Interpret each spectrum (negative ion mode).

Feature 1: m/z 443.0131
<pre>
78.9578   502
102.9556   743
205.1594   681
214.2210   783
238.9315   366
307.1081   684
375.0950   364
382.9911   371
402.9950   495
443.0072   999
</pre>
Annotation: Likely inorganic or metal-containing ion. This scan alone may not settle the call. The spectrum may be mixed. Retention time: 409 s. Collision energy 40.

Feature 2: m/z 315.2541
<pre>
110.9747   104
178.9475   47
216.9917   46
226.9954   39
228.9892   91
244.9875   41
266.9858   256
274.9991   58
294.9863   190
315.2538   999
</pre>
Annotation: Ion formula probably C18H35O4-. The call may need more than this one scan. The spectrum may be mixed. Retention time: 411 s. Collision energy 40.

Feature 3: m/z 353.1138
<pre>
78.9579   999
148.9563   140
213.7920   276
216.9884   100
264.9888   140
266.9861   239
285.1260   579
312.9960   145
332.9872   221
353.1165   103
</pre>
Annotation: Ion formula probably C15H23NaO6P-. This ion alone may not settle the call. The spectrum may be mixed. Retention time: 409 s. Collision energy 40.

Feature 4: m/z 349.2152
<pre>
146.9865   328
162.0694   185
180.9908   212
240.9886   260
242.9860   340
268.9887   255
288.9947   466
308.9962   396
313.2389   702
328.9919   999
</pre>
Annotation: The ion is C18H34ClO4-. This ion alone may not settle the call. Retention time: 410 s. Collision energy 40.

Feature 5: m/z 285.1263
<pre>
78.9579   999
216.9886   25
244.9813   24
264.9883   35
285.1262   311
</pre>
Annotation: C14H22O4P-; most likely C14H23O4P as [M-H]-. No structure assigned. Class: Organic phosphoric acids and derivatives. Retention time: 410 s. Collision energy 40.
Annotated peaks: m/z 78.9579 O3P-; m/z 285.1262 C14H22O4P- precursor
Chance of each structure for C14H23O4P [M-H]-: (4-octylphenyl) dihydrogen phosphate, CCCCCCCCc1ccc(OP(=O)(O)O)cc1 (0.09); (2,4-ditert-butylphenyl) dihydrogen phosphate, CC(C)(C)c1ccc(OP(=O)(O)O)c(C(C)(C)C)c1 (0.07); none of these (0.84)

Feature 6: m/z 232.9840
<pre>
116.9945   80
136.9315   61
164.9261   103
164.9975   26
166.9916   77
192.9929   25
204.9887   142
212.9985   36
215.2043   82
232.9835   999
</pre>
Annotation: Ion formula probably C7F7O-. Retention time: 411 s. Collision energy 40.

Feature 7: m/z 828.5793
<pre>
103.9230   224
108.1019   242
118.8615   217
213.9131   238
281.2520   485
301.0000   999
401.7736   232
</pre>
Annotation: Ion formula probably C45H83NO10P-. This scan alone may not settle the call. Much of the strong signal is not assigned to this ion. Retention time: 410 s. Collision energy 40.

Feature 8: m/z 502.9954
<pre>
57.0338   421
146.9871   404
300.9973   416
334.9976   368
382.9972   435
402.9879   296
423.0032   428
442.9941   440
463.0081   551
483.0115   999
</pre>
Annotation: Ion formula probably C15H11F7N2NaO4S2-. This ion alone may not settle the call. The spectrum may be mixed. Retention time: 412 s. Collision energy 40.
Annotated peaks: m/z 57.0338 C3H5O-

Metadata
Source: Triticum aestivum
MS platform: Thermo Q Exactive HF-X Orbitrap
Study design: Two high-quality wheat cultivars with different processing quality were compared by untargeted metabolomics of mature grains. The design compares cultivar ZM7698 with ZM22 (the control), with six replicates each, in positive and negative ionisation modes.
Strain: Zhoumai 22
Extract: 80% methanol
Material: grain
Method: negative polarity, C18
This injection: cultivar: ZM22
Study: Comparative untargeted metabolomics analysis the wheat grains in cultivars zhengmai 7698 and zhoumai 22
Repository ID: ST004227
